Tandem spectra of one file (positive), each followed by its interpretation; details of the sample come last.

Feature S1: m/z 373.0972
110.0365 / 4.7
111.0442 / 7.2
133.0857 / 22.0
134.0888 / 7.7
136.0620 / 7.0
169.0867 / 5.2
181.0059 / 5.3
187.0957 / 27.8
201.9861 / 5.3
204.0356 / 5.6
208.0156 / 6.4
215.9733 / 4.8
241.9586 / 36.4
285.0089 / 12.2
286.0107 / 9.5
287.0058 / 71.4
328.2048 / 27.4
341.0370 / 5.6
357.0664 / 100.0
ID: Small ions: 133.0857 C6H13O3+, 111.0442 C6H7O2+. Commonly read as 133.0857 (polyethylene glycol unit), though other structures fit. No confident formula. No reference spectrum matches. RT = 3.8 min

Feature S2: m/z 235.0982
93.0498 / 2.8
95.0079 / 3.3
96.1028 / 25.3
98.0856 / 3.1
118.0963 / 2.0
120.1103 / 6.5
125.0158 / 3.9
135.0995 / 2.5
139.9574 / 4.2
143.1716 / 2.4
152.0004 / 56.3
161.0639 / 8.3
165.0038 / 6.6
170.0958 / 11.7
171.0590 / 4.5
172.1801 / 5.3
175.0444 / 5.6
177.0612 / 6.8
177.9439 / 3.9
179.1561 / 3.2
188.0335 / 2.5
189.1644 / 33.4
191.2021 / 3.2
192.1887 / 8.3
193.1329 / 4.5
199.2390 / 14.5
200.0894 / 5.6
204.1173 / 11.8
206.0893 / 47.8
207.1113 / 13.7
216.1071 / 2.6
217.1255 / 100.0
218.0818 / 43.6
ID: Small ions: 170.0958 C12H12N+. No confident formula. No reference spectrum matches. RT = 5.3 min

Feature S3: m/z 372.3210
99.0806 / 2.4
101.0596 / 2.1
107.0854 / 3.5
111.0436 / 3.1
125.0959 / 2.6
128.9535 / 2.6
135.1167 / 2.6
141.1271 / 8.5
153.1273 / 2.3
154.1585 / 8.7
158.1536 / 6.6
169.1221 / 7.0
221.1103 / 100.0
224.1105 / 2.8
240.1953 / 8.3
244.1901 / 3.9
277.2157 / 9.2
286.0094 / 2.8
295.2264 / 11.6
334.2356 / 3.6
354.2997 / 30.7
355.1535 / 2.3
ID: Small ions: 169.1221 C10H17O2+, 154.1585 C10H20N+, 141.1271 C9H17O+. No confident formula. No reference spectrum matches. RT = 6.1 min

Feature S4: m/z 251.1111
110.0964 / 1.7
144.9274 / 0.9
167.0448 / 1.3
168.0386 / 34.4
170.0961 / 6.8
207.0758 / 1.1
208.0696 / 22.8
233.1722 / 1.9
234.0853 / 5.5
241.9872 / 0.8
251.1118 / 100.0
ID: Mass differences fit NH3 to 234.0853. No confident formula. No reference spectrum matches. RT = 6.1 min

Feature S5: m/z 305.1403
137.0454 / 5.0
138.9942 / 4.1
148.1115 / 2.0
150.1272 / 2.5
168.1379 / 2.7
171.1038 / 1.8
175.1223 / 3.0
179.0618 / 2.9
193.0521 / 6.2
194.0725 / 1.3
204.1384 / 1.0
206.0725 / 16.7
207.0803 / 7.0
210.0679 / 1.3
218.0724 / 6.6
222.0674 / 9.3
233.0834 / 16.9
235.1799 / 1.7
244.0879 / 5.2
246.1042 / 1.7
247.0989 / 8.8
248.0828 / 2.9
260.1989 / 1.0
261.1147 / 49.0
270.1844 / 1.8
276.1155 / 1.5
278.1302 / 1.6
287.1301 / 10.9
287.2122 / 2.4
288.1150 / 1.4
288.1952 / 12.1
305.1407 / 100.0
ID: Mass differences fit H2O to 287.1301. Formula candidates: C17H22ClN2O+ (86% of fragment height). The first would be C17H21ClN2O as [M+H]+. If C17H22ClN2O+: fragment formulas: 287.1301 C17H20ClN2+, 261.1147 C15H18ClN2+, 248.0828 C14H15ClNO+, 247.0989 C14H16ClN2+, 244.0879 C15H15ClN+, 233.0834 C13H14ClN2+, 222.0674 C12H13ClNO+, 218.0724 C13H13ClN+, 206.0725 C12H13ClN+, 193.0521 C10H10ClN2+, 179.0618 C11H12Cl+, 175.1223 C11H15N2+, 168.1379 C10H18NO+, 150.1272 C10H16N+, 148.1115 C10H14N+, 138.9942 C7H4ClO+. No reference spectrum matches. RT = 6.8 min

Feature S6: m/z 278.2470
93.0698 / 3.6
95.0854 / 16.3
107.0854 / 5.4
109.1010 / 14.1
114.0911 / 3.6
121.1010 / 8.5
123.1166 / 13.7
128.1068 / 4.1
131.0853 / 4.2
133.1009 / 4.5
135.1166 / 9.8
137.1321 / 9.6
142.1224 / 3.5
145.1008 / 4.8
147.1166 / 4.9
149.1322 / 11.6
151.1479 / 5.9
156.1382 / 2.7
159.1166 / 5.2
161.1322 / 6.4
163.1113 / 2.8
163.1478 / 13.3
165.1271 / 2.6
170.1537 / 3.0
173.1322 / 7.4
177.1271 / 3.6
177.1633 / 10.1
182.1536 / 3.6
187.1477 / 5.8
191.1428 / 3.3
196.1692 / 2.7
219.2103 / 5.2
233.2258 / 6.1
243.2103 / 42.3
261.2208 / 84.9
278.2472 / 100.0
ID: Ion formula C18H32NO+; adduct and structure open. A better scan would help confirm this. Estimated probability 0.92. RT = 20.0 min.
Peaks: 278.2472 = precursor | 261.2208 = C18H29O+ (NH3 lost) | 243.2103 = C18H27+ (H2O + NH3 lost) | 233.2258 = C17H29+ (CH3NO lost) | 219.2103 = C16H27+ (C2H5NO lost) | 182.1536 = C11H20NO+ (C7H12 lost) | 177.1633 = C13H21+ | 177.1271 = C12H17O+ | 163.1478 = C12H19+ | 161.1322 = C12H17+ | 151.1479 = C11H19+ | 149.1322 = C11H17+ | 147.1166 = C11H15+ | 145.1008 = C11H13+ | 142.1224 = C8H16NO+ | 137.1321 = C10H17+ | 135.1166 = C10H15+ | 133.1009 = C10H13+ | 131.0853 = C10H11+ | 128.1068 = C7H14NO+ | 123.1166 = C9H15+ | 121.1010 = C9H13+ | 114.0911 = C6H12NO+ | 109.1010 = C8H13+ | 107.0854 = C8H11+ | 95.0854 = C7H11+ | 93.0698 = C7H9+

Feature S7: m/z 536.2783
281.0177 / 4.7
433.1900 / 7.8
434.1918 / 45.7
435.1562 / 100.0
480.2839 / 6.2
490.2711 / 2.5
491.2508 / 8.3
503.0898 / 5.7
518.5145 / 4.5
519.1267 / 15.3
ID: Formula candidates: C35H38NO4+ (46% of fragment height). If C35H38NO4+: main product ions: 435.1562 C29H23O4+, 434.1918 C33H24N+. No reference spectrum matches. RT = 20.1 min

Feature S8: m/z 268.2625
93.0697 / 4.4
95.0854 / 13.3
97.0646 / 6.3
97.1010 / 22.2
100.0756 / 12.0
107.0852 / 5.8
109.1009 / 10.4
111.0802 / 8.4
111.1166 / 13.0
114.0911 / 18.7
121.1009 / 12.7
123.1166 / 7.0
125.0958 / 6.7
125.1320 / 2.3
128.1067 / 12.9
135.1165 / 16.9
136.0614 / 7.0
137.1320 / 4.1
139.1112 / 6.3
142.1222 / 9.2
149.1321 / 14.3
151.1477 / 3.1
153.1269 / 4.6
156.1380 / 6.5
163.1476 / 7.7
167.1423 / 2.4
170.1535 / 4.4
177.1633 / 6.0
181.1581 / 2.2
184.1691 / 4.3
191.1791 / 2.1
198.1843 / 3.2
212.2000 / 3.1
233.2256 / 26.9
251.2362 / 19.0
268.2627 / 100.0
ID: Likely the lipid FA 17:1 amide (C17H33NO, [M+H]+). Estimated probability 0.81. RT = 22.8 min.
Peaks: 268.2627 = precursor | 251.2362 = C17H31O+ (NH3 lost) | 233.2256 = C17H29+ (H2O + NH3 lost) | 212.2000 = C13H26NO+ (C4H8 lost) | 198.1843 = C12H24NO+ (C5H10 lost) | 191.1791 = C14H23+ (C3H11NO lost) | 184.1691 = C11H22NO+ (C6H12 lost) | 181.1581 = C12H21O+ (C5H13N lost) | 170.1535 = C10H20NO+ (C7H14 lost) | 167.1423 = C11H19O+ | 156.1380 = C9H18NO+ | 153.1269 = C10H17O+ | 151.1477 = C11H19+ | 142.1222 = C8H16NO+ | 139.1112 = C9H15O+ | 137.1320 = C10H17+ | 135.1165 = C10H15+ | 128.1067 = C7H14NO+ | 125.1320 = C9H17+ | 125.0958 = C8H13O+ | 123.1166 = C9H15+ | 121.1009 = C9H13+ | 114.0911 = C6H12NO+ | 111.1166 = C8H15+ | 111.0802 = C7H11O+ | 109.1009 = C8H13+ | 107.0852 = C8H11+ | 100.0756 = C5H10NO+ | 97.1010 = C7H13+ | 97.0646 = C6H9O+ | 95.0854 = C7H11+ | 93.0697 = C7H9+

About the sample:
Source: Mus musculus
MS platform: LTQ Orbitrap Velos
Strain: C57BL/6J
Time: 1 days
Method: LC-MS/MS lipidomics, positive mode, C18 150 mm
Extract: MPLEx chloroform/methanol, lipid phase
Treatment: mock (PBS)
Material: brain cortex
Title: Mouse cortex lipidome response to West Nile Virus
Keywords: omics, lipidomics, WNV
Accession: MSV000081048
